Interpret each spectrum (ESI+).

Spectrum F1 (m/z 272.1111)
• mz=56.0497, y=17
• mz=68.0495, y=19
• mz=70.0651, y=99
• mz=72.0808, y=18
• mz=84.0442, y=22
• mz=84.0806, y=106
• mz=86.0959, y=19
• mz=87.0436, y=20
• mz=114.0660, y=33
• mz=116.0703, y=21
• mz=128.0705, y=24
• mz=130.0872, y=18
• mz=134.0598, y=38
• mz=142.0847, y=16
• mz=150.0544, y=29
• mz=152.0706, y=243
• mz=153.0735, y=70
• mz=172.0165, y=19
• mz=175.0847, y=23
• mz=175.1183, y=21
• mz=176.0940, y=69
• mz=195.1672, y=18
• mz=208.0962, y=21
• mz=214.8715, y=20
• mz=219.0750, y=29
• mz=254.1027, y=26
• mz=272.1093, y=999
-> Fragments with one fitting formula: 152.0706 C8H10NO2+, 128.0705 C6H10NO2+, 116.0703 C5H10NO2+, 114.0660 C4H8N3O+, 87.0436 C4H7O2+, 86.0959 C5H12N+, 84.0806 C5H10N+, 84.0442 C4H6NO+, 72.0808 C4H10N+, 70.0651 C4H8N+, 68.0495 C4H6N+, 56.0497 C3H6N+. tR 0.4 min.

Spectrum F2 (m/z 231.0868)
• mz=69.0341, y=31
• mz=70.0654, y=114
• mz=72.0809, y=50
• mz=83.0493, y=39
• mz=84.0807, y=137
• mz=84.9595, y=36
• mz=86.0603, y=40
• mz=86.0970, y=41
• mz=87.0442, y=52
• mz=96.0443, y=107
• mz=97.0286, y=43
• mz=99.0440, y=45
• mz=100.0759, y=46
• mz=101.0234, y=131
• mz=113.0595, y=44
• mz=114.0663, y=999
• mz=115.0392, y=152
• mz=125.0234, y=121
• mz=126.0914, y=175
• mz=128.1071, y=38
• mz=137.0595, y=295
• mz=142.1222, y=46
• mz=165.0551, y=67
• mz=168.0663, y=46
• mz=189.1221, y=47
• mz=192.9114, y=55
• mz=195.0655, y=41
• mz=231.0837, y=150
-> Fragments with one fitting formula: 126.0914 C7H12NO+, 125.0234 C6H5O3+, 115.0392 C5H7O3+, 114.0663 C4H8N3O+, 101.0234 C4H5O3+, 96.0443 C5H6NO+, 87.0442 C4H7O2+, 84.0807 C5H10N+, 72.0809 C4H10N+, 70.0654 C4H8N+. tR 0.5 min.

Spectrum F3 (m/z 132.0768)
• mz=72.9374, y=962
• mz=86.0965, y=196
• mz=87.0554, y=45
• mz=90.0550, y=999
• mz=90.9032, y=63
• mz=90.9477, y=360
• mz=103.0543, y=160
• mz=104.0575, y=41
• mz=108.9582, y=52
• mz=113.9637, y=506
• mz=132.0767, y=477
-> Likely Creatine, CN(CC(=O)O)C(=N)N (C4H9N3O2, [M+H]+). Some main peaks are unassigned, so the spectrum may be mixed. tR 0.5 min.

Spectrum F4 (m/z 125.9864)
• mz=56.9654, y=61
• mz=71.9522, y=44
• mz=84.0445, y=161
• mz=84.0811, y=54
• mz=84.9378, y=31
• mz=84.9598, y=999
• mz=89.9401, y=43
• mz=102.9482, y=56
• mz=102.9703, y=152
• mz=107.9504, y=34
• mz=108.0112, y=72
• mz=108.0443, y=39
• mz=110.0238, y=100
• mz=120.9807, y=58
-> Reads as calcium adduct ion (CaC3H4NO2+). tR 0.5 min.

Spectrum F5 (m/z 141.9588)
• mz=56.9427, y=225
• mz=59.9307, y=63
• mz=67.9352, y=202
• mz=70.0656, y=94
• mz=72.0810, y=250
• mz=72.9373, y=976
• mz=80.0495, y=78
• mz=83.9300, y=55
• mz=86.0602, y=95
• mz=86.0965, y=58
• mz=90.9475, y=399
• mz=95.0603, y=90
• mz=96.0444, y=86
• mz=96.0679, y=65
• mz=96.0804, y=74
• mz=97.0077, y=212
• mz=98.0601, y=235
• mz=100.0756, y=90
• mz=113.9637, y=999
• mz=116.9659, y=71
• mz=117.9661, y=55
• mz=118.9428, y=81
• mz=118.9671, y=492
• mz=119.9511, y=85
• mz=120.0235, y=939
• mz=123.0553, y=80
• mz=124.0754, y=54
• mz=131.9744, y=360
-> Likely inorganic or metal-containing ion. tR 0.5 min.

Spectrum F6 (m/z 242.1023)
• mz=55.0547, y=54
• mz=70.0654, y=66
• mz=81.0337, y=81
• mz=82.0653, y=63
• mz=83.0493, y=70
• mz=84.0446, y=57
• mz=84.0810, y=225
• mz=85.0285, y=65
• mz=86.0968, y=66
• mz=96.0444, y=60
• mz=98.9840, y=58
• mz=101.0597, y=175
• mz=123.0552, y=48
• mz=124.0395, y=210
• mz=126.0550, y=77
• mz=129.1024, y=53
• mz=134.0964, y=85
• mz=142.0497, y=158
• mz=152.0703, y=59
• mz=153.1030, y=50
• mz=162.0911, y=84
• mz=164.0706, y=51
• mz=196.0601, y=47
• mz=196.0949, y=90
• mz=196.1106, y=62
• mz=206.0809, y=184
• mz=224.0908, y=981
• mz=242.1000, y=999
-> Precursor loses H2O to 224.0908, 2 H2O to 206.0809. Tentative formulas, best first: C11H16NO5+, score 0.93. Top candidate: [M+H]+ of C11H15NO5. If C11H16NO5+: assigned ions: 224.0908 C11H14NO4+, 206.0809 C11H12NO3+, 196.0601 C9H10NO4+, 164.0706 C9H10NO2+, 162.0911 C10H12NO+, 152.0703 C8H10NO2+, 142.0497 C6H8NO3+, 134.0964 C9H12N+, 126.0550 C6H8NO2+, 124.0395 C6H6NO2+, 101.0597 C5H9O2+, 96.0444 C5H6NO+, 86.0968 C5H12N+, 85.0285 C4H5O2+, 84.0810 C5H10N+, 84.0446 C4H6NO+, 83.0493 C5H7O+, 82.0653 C5H8N+, 81.0337 C5H5O+, 70.0654 C4H8N+, 55.0547 C4H7+. tR 0.4 min.

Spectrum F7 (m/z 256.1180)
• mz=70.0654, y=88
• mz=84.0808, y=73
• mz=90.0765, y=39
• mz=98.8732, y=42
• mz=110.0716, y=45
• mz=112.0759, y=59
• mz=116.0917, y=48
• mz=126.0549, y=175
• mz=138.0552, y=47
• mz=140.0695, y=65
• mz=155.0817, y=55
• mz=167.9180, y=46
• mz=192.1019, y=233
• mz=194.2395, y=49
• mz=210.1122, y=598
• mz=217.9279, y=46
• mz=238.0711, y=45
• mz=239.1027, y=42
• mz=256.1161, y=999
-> Precursor loses CH2O2 to 210.1122, CH2O2 + H2O to 192.1019. Tentative formulas, best first: C12H18NO5+, score 0.90. Top candidate: [M+H]+ of C12H17NO5. If C12H18NO5+: assigned ions: 210.1122 C11H16NO3+, 192.1019 C11H14NO2+, 138.0552 C7H8NO2+, 126.0549 C6H8NO2+, 112.0759 C6H10NO+, 84.0808 C5H10N+, 70.0654 C4H8N+. tR 0.5 min.

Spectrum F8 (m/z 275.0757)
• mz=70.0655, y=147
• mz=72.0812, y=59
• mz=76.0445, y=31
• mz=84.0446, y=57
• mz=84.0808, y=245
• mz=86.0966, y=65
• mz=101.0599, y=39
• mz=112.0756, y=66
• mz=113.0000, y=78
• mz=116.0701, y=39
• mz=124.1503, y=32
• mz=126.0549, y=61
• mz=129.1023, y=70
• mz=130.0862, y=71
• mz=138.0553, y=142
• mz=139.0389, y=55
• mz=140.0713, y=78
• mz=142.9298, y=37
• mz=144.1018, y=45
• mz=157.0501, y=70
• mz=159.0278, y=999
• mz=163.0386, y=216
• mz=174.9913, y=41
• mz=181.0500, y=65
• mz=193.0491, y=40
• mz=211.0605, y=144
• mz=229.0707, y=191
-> [M+Na]+ of C10H12N4O4; best candidate, uncertain: Deoxyinosine, O=c1[nH]cnc2c1ncn2C1CC(O)C(CO)O1. A better scan would help confirm this. tR 0.4 min.
Peak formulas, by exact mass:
  m/z 70.0655 C4H8N+
  m/z 72.0812 C4H10N+
  m/z 84.0446 C4H6NO+
  m/z 84.0808 C5H10N+
  m/z 112.0756 C6H10NO+
  m/z 126.0549 C6H8NO2+
  m/z 138.0553 C7H8NO2+
  m/z 139.0389 C7H7O3+
  m/z 140.0713 C7H10NO2+
  m/z 159.0278 C5H4N4NaO+
Structure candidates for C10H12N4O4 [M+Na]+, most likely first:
  62% Deoxyinosine, O=c1[nH]cnc2c1ncn2C1CC(O)C(CO)O1
  38% other

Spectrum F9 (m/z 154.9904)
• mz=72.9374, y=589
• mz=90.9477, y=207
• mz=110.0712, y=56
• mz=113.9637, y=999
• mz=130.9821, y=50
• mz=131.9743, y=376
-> Likely inorganic or metal-containing ion. tR 0.5 min.

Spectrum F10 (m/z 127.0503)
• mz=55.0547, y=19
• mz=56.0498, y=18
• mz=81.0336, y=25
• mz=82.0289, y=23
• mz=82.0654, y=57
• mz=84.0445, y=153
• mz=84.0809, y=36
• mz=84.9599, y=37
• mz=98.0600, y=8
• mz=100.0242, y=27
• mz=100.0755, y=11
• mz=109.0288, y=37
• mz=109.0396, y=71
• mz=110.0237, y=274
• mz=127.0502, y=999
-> Likely Thymine, Cc1cnc(O)nc1O (C5H6N2O2, [M+H]+). Class: Diazines. tR 0.5 min.
Peak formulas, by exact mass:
  m/z 55.0547 C4H7+ loss of CN2O2
  m/z 56.0498 C3H6N+ loss of C2HNO2
  m/z 82.0289 C4H4NO+ loss of CH3NO
  m/z 84.0445 C4H6NO+ loss of HNCO
  m/z 109.0396 C5H5N2O+ loss of H2O
  m/z 110.0237 C5H4NO2+ loss of NH3
  m/z 127.0502 precursor
Structure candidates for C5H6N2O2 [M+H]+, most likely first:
  88% Thymine, Cc1cnc(O)nc1O
  12% other

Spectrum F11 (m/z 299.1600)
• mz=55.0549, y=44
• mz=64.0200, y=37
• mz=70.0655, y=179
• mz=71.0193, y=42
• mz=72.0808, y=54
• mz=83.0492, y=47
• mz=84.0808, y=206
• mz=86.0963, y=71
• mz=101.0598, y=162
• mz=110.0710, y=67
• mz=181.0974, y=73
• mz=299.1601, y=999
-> Tentative composition C14H23N2O5+. tR 0.5 min.
Peak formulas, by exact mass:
  m/z 55.0549 C4H7+
  m/z 70.0655 C4H8N+
  m/z 72.0808 C4H10N+
  m/z 83.0492 C5H7O+
  m/z 84.0808 C5H10N+
  m/z 86.0963 C5H12N+
  m/z 101.0598 C5H9O2+
  m/z 181.0974 C9H13N2O2+
  m/z 299.1601 precursor

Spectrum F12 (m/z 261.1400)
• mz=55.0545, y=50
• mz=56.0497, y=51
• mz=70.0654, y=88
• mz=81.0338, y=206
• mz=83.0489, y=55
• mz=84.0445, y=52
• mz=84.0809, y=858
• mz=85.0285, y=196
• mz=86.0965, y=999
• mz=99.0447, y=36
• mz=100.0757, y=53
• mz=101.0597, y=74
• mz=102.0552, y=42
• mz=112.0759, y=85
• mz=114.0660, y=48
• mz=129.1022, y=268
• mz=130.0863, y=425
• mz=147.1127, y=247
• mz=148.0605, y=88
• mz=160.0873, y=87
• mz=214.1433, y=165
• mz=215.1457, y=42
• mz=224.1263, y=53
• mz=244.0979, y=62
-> Fragments with one fitting formula: 147.1127 C6H15N2O2+, 112.0759 C6H10NO+, 86.0965 C5H12N+, 84.0809 C5H10N+, 84.0445 C4H6NO+, 70.0654 C4H8N+, 56.0497 C3H6N+, 55.0545 C4H7+. tR 0.4 min.

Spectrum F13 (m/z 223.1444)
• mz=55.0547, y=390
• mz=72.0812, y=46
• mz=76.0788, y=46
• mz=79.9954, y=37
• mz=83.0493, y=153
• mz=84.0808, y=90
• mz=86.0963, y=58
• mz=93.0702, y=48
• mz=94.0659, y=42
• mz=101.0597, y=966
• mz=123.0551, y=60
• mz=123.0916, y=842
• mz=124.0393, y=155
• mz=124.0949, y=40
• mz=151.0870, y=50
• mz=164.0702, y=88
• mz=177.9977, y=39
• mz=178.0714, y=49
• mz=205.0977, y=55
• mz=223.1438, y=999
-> Tentative composition C12H19N2O2+. tR 0.4 min.
Peak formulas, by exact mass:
  m/z 55.0547 C4H7+
  m/z 72.0812 C4H10N+
  m/z 83.0493 C5H7O+
  m/z 84.0808 C5H10N+
  m/z 86.0963 C5H12N+
  m/z 93.0702 C7H9+
  m/z 94.0659 C6H8N+
  m/z 101.0597 C5H9O2+
  m/z 123.0551 C6H7N2O+
  m/z 123.0916 C7H11N2+
  m/z 124.0393 C6H6NO2+ loss of C6H13N
  m/z 151.0870 C8H11N2O+ loss of C4H8O
  m/z 164.0702 C9H10NO2+ loss of C3H9N
  m/z 223.1438 precursor

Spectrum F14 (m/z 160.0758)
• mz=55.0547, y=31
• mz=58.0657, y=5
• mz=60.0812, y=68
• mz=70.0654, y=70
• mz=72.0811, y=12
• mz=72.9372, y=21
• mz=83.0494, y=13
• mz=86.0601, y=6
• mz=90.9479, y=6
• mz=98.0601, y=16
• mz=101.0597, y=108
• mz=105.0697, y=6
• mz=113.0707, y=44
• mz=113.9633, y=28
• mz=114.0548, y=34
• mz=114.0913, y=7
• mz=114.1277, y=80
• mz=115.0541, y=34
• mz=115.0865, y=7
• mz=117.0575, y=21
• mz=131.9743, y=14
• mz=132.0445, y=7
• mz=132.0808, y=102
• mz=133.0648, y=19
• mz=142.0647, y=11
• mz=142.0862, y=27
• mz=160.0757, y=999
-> Likely formula C10H9NO ([M+H]+, ion C10H10NO+). tR 0.4 min.

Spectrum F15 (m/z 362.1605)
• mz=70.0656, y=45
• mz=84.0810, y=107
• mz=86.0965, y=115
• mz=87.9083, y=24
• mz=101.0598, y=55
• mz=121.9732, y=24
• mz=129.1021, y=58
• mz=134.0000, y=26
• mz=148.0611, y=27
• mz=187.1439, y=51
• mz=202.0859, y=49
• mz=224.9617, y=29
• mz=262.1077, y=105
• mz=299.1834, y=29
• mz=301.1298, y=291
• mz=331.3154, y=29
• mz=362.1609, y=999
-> Fragments with one fitting formula: 129.1021 C6H13N2O+, 101.0598 C5H9O2+, 86.0965 C5H12N+, 84.0810 C5H10N+, 70.0656 C4H8N+. Tentative formulas, best first: C19H24NO6+, score 0.35. tR 0.5 min.

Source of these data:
Species: Rattus norvegicus
Instrument: Q Exactive
Run details: method: C18 reverse phase, positive mode, Q Exactive; extract: 50% MeOH; material: cecum; setting: site NY
Data set: CMI - SEED - Cecum Metabolomics
Keywords: rat, cecum, SEED, CMI
